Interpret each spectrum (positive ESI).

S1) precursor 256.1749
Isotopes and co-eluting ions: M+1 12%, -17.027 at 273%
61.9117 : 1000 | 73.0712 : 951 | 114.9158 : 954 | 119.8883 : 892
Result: Composition C10H26NO6+; not identified further. Another ion of the same compound would help confirm this. Some main peaks are unassigned, so the spectrum may be mixed. RT 221 s. Collision energy 50.

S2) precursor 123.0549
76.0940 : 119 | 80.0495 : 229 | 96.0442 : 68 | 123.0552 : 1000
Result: [M+H]+ of C6H6N2O; best candidate, uncertain: Nicotinamide, NC(=O)c1cccnc1. Estimated probability 0.51. RT 221 s. Collision energy 50.
Candidates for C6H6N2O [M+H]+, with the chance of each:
0.51 Nicotinamide, NC(=O)c1cccnc1
0.16 Isonicotinamide, NC(=O)c1ccncc1
0.03 2-(nitrosomethyl)pyridine, O=NCc1ccccn1
0.30 not listed
Fragment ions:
80.0495: C5H6N+ loss of HNCO
96.0442: C5H6NO+ loss of HCN
123.0552: C6H7N2O+ precursor

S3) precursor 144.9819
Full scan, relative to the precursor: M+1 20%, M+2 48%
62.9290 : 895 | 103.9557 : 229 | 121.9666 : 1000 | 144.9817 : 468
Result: Likely inorganic or metal-containing ion. A better scan would help confirm this. Estimated probability 0.78. RT 221 s. Collision energy 50.

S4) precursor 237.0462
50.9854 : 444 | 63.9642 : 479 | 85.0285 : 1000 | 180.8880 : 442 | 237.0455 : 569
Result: Likely inorganic or metal-containing ion. Estimated probability 0.65. RT 222 s. Collision energy 50.

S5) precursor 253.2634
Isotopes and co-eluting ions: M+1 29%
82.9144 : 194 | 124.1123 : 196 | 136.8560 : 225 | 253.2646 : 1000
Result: Ion formula probably C16H33N2+. A better scan would help confirm this. RT 222 s. Collision energy 50.

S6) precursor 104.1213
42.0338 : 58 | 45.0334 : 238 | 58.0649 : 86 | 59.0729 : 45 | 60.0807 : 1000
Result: No confident formula. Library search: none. The spectrum may be mixed. RT 223 s. Collision energy 50.

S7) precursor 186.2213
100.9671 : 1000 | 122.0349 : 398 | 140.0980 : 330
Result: Ion formula probably C12H28N+. Some main peaks are unassigned, so the spectrum may be mixed. The spectrum may be mixed. RT 223 s. Collision energy 50.

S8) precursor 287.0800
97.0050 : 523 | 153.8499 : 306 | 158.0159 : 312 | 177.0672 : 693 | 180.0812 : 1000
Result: Ion formula probably C9H21O6P2+. A better scan would help confirm this. RT 224 s. Collision energy 50.

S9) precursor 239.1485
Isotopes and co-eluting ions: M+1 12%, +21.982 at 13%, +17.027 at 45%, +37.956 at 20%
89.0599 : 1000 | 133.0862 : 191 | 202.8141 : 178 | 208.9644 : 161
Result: [M+H]+ of C10H22O6; best candidate, uncertain: pentaethylene glycol, OCCOCCOCCOCCOCCO. Estimated probability 0.59. RT 224 s. Collision energy 50.
Candidates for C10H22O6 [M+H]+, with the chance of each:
0.59 pentaethylene glycol, OCCOCCOCCOCCOCCO
0.41 not listed
Fragment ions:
89.0599: C4H9O2+ loss of C6H14O4
133.0862: C6H13O3+ loss of C4H10O3

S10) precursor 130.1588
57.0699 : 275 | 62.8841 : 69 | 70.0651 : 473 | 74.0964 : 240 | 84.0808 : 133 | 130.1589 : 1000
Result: Composition C8H20N+; not identified further. RT 224 s. Collision energy 50.

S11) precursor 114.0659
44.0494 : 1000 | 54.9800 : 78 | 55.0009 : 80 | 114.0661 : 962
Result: C4H8N3O+; most likely C4H7N3O as [M+H]+. No structure assigned. Estimated probability 0.83. RT 224 s. Collision energy 50.
Candidates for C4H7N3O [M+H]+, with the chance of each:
0.37 Creatinine, CN1CC(=O)NC1=N
0.63 not listed
Fragment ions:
44.0494: C2H6N+ loss of C2H2N2O
114.0661: C4H8N3O+ precursor

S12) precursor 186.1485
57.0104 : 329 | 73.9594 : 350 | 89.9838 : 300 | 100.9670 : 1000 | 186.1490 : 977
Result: Ion formula probably C10H20NO2+. Some main peaks are unassigned, so the spectrum may be mixed. The spectrum may be mixed. RT 224 s. Collision energy 50.

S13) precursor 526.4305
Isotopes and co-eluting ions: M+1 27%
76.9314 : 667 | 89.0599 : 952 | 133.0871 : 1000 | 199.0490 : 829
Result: Ion formula probably C27H60NO8+. RT 224 s. Collision energy 50.

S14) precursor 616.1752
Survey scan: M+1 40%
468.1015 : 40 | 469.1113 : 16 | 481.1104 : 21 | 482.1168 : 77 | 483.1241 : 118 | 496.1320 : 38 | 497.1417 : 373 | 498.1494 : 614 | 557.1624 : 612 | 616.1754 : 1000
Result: Tentative formulas, best first: C24H36NNaO14P+ 0.31. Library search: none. RT 225 s. Collision energy 50.

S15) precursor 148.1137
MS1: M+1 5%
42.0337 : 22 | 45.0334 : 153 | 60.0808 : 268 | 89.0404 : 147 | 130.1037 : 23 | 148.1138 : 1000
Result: Mass differences fit C3H9N to 89.0404. By mass alone: 60.0808 C3H10N+, 42.0337 C2H4N+. No confident formula. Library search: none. RT 225 s. Collision energy 50.

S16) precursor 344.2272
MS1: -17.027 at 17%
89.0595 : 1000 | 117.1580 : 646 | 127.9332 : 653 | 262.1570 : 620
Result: [M+NH4]+ of C14H30O8; best candidate, uncertain: heptaethylene glycol, OCCOCCOCCOCCOCCOCCOCCO. Some main peaks are unassigned, so the spectrum may be mixed. RT 226 s. Collision energy 50.

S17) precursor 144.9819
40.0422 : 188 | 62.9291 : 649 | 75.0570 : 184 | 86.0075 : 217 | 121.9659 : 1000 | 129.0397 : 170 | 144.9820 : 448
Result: Likely inorganic or metal-containing ion. A better scan would help confirm this. Estimated probability 0.78. RT 226 s. Collision energy 50.

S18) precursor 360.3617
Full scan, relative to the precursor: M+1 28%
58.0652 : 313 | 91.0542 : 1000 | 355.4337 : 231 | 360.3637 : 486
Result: [M]+ of C25H46N; probably Cetalkonium, CCCCCCCCCCCCCCCC[N+](C)(C)Cc1ccccc1 or a near isomer. Class: Benzene and substituted derivatives. Estimated probability 0.76. RT 226 s. Collision energy 50.
Candidates, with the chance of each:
0.76 Cetalkonium, CCCCCCCCCCCCCCCC[N+](C)(C)Cc1ccccc1 as [M]+
0.03 N-benzyloctadecan-1-amine, CCCCCCCCCCCCCCCCCCNCc1ccccc1 as [M+H]+
0.21 not listed
Fragment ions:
58.0652: C3H8N+
91.0542: C7H7+
360.3637: C25H46N+ precursor

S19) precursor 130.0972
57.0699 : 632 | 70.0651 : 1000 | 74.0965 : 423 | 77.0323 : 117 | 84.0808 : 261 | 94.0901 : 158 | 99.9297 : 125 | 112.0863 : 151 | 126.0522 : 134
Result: C5H12N3O+; most likely C5H11N3O as [M+H]+. No structure assigned. Estimated probability 0.76. The spectrum may be mixed. RT 226 s. Collision energy 50.
Fragment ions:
57.0699: C4H9+ loss of CH3N3O
70.0651: C4H8N+ loss of CH4N2O
74.0965: C4H12N+ loss of CN2O
112.0863: C5H10N3+ loss of H2O

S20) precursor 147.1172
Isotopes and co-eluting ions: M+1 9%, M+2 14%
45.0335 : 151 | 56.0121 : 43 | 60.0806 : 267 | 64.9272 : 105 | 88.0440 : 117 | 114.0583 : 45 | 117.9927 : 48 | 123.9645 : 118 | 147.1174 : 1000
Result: Mass differences fit C3H9N to 88.0440. No confident formula. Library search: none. RT 227 s. Collision energy 50.

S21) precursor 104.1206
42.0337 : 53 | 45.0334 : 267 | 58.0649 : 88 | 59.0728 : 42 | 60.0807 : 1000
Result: No confident formula. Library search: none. The spectrum may be mixed. RT 227 s. Collision energy 50.

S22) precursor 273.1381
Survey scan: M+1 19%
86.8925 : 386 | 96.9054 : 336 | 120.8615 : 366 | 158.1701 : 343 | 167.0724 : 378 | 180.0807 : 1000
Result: Composition C19H17N2+; not identified further. A better scan would help confirm this. Some main peaks are unassigned, so the spectrum may be mixed. RT 227 s. Collision energy 50.

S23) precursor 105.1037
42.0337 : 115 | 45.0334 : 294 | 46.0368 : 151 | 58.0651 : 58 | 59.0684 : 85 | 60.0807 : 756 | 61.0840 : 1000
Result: By mass alone: 60.0807 C3H10N+, 58.0651 C3H8N+, 45.0334 C2H5O+. No confident formula. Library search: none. The spectrum may be mixed. RT 228 s. Collision energy 50.

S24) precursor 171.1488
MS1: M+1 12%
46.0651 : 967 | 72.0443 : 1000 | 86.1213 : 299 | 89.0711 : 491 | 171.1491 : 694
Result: C9H19N2O+; most likely C9H18N2O as [M+H]+. No structure assigned. Class: Organic carbonic acids and derivatives. Estimated probability 0.80. RT 228 s. Collision energy 50.
Candidates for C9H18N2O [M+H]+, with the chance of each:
0.15 3-Cyclohexyl-1,1-dimethylurea, CN(C)C(=O)NC1CCCCC1
0.85 not listed
Fragment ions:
46.0651: C2H8N+ loss of C7H11NO
72.0443: C3H6NO+ loss of C6H13N
89.0711: C3H9N2O+ loss of C6H10
171.1491: C9H19N2O+ precursor

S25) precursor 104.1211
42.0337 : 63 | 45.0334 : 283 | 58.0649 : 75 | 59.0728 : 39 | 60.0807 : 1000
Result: No confident formula. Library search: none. The spectrum may be mixed. RT 228 s. Collision energy 50.

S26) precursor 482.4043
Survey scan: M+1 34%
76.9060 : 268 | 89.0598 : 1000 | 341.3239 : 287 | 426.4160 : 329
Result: C25H56NO7+; most likely C25H52O7 as [M+NH4]+. No structure assigned. Class: Organooxygen compounds. A better scan would help confirm this. Estimated probability 0.91. RT 228 s. Collision energy 50.
Candidates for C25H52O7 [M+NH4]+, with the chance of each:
0.46 CCCCCCCCCCCCCOCCOCCOCCOCCOCCOCCO
0.03 CC(C)CCCCCCCCCCOCCOCCOCCOCCOCCOCCO
0.51 not listed

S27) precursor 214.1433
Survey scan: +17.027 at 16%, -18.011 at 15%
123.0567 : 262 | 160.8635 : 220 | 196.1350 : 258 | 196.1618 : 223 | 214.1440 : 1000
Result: Ion formula probably C11H20NO3+. A better scan would help confirm this. RT 228 s. Collision energy 50.

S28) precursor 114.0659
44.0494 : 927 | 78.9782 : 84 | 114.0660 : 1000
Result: Likely Creatinine, CN1CC(=O)NC1=N (C4H7N3O, [M+H]+). A better scan would help confirm this. Estimated probability 0.74. RT 229 s. Collision energy 50.
Candidates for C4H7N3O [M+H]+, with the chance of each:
0.74 Creatinine, CN1CC(=O)NC1=N
0.26 not listed
Fragment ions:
44.0494: C2H6N+ loss of C2H2N2O
114.0660: C4H8N3O+ precursor

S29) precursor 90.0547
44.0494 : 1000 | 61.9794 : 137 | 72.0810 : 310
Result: C3H8NO2+; most likely C3H7NO2 as [M+H]+. No structure assigned. Estimated probability 0.83. RT 229 s. Collision energy 50.
Candidates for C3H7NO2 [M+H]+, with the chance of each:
0.14 Sarcosine, CNCC(=O)O
0.04 Alanine, CC(N)C(=O)O
0.82 not listed
Fragment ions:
44.0494: C2H6N+ loss of CH2O2

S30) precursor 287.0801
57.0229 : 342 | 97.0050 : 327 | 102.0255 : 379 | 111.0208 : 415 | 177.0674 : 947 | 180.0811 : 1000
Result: Ion formula probably C9H21O6P2+. A better scan would help confirm this. RT 229 s. Collision energy 50.

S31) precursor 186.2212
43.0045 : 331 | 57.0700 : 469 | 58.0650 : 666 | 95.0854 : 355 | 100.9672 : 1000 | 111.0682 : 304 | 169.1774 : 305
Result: Composition C12H28N+; not identified further. The spectrum may be mixed. RT 229 s. Collision energy 50.

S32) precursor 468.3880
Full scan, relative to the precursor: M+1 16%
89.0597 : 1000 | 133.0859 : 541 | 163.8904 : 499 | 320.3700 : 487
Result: C24H54NO7+; most likely C24H50O7 as [M+NH4]+. No structure assigned. A better scan would help confirm this. Estimated probability 0.92. RT 229 s. Collision energy 50.
Candidates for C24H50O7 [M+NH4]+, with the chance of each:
0.42 Hexaethylene glycol monododecyl ether, CCCCCCCCCCCCOCCOCCOCCOCCOCCOCCO
0.58 not listed

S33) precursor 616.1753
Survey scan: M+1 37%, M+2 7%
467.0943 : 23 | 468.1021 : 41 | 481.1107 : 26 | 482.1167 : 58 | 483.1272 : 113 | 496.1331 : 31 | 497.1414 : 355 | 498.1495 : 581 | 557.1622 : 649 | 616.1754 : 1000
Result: Tentative formulas, best first: C24H36NNaO14P+ 0.32. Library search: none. RT 230 s. Collision energy 50.

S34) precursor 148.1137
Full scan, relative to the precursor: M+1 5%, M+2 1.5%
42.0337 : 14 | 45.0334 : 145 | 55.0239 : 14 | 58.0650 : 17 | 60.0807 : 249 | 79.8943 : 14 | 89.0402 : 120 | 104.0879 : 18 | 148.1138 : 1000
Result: Mass differences fit C3H9N to 89.0402. By mass alone: 60.0807 C3H10N+, 58.0650 C3H8N+, 42.0337 C2H4N+. No confident formula. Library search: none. RT 230 s. Collision energy 50.

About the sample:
Sample origin: Homo sapiens (uninfected)
Acquired on: Thermo Orbitrap Exploris 240
This injection: health: uninfected; material: red blood cells; time: 12 h; treatment: vehicle (DMSO); chromatography: HILIC; Atlantis Premier BEH Z-HILIC (100 x 2.1mm, 1.7um)
Project: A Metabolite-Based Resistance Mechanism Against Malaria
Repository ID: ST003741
